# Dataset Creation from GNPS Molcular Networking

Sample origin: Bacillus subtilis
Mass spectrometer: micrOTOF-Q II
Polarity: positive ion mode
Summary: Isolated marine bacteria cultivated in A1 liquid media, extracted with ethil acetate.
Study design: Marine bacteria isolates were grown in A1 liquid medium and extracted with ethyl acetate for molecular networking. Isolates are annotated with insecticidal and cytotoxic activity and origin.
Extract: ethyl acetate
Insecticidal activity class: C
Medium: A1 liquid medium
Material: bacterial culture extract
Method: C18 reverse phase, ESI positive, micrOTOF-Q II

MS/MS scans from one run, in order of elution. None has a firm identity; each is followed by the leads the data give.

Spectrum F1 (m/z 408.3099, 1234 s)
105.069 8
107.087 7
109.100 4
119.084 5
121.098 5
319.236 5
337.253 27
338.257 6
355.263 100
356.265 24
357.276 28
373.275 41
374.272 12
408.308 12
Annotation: Ion C24H42NO4+, likely [M+NH4]+ of C24H38O4; structure open.
Ranked candidates for C24H38O4 [M+NH4]+: 3a,7k-chenodeoxy-cholic-acid, CC(CCC(=O)O)C1CCC2C3C(=O)CC4CC(O)CCC4(C)C3CCC12C (0.30) | 12alpha-hydroxy-3-oxo-5beta-cholan-24-oate, CC(CCC(=O)O)C1CCC2C3CCC4CC(=O)CCC4(C)C3CC(O)C12C (0.17) | CC(CCC(=O)O)C1CCC2C3CC(=O)C4CC(O)CCC4(C)C3CCC12C (0.05) | none of these (0.48)
Annotated peaks: 105.069: C8H9+ | 119.084: C9H11+ | 337.253: C24H33O+ (loss of H9NO3) | 355.263: C24H35O2+ (loss of 2 H2O + NH3) | 373.275: C24H37O3+ (loss of H2O + NH3) | 408.308: C24H42NO4+ (precursor)

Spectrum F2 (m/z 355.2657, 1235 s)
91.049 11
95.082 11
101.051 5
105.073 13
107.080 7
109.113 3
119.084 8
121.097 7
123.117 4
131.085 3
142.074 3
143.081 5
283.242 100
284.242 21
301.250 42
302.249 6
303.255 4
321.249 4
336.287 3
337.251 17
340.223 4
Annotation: Ion formula probably C24H35O2+. May be an in-source fragment.
Annotated peaks: 119.084: C9H11+ | 283.242: C21H31+ (loss of C3H4O2) | 301.250: C21H33O+ (loss of C3H2O) | 337.251: C24H33O+ (loss of H2O)

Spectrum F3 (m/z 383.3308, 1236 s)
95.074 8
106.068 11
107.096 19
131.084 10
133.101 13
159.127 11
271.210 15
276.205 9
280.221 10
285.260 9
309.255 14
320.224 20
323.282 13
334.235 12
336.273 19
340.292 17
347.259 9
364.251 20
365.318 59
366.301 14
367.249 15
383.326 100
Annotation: Ion formula probably C27H43O+. Another ion of the same compound would help confirm this.

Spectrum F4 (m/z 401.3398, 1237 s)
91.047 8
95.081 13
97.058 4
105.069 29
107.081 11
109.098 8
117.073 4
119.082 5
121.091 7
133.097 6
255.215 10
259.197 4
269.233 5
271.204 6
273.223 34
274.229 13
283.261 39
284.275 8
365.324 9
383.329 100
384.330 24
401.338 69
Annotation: Ion formula probably C27H45O2+.
Ranked candidates for C27H44O2 [M+H]+: alfacalcidol, C=C1C(=CC=C2CCCC3(C)C2CCC3C(C)CCCC(C)C)CC(O)CC1O (0.24) | Cholesta-5,7-diene-1,3-diol, CC(C)CCCC(C)C1CCC2C3=CC=C4CC(O)CC(O)C4(C)C3CCC21C (0.04) | cholesta-5,7-dien-3beta,25-diol, CC(CCCC(C)(C)O)C1CCC2C3=CC=C4CC(O)CCC4(C)C3CCC21C (0.04) | none of these (0.68)
Annotated peaks: 105.069: C8H9+ | 271.204: C19H27O+ | 273.223: C19H29O+ | 283.261: C18H35O2+ | 383.329: C27H43O+ (loss of H2O) | 401.338: C27H45O2+ (precursor)

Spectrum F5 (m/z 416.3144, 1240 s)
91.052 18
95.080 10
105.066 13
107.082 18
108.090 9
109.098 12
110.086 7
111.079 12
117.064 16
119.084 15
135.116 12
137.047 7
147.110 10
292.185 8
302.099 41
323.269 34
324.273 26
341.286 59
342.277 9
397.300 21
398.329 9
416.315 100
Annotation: Ion formula probably C26H42NO3+.

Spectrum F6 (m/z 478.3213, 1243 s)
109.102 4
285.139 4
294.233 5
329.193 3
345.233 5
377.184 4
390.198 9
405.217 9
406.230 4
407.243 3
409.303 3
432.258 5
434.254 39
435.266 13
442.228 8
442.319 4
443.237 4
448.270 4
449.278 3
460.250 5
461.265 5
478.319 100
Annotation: Ion formula probably C33H40N3+.
Ranked candidates: CCN=C1C=CC(=C(c2ccc(N(CC)CC)cc2)c2ccc(N(CC)CC)cc2)c2ccccc21 as [M+H]+ (0.38) | cascade blue, CCNc1cc(C(=C2C=CC(=[N+](CC)CC)C=C2)c2ccc(N(CC)CC)cc2)cc2ccccc12 as [M]+ (0.17) | CCN=C1C=CC(=C(c2ccc(N(CC)CC)cc2)c2cccc(N(CC)CC)c2)c2ccccc21 as [M+H]+ (0.03) | none of these (0.42)
Annotated peaks: 109.102: C8H13+ | 285.139: C20H17N2+ | 345.233: C24H29N2+ | 406.230: C28H28N3+ (loss of C5H12) | 407.243: C29H31N2+ (loss of C4H9N) | 434.254: C30H32N3+ (loss of C3H8) | 448.270: C31H34N3+ (loss of C2H6) | 478.319: C33H40N3+ (precursor)

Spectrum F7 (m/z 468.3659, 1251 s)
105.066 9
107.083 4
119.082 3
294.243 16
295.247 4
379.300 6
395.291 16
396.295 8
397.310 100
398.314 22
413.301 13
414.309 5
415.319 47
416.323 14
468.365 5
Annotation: [M+NH4]+ of C27H46O5; a weak lead is trihydroxycholestanoic acid, CC(CCCC(C)C1CCC2C3C(O)CC4CC(O)CCC4(C)C3CC(O)C12C)C(=O)O or something close to it.
Annotated peaks: 107.083: C8H11+ | 294.243: C18H32NO2+ | 379.300: C27H39O+ (loss of H11NO4) | 397.310: C27H41O2+ (loss of H9NO3) | 415.319: C27H43O3+ (loss of 2 H2O + NH3) | 468.365: C27H50NO5+ (precursor)

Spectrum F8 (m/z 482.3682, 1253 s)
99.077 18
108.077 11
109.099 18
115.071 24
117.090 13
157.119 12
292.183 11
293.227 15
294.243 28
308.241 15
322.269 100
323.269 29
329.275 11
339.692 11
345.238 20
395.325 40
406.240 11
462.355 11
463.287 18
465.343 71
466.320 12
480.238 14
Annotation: Formula: undetermined. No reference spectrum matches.
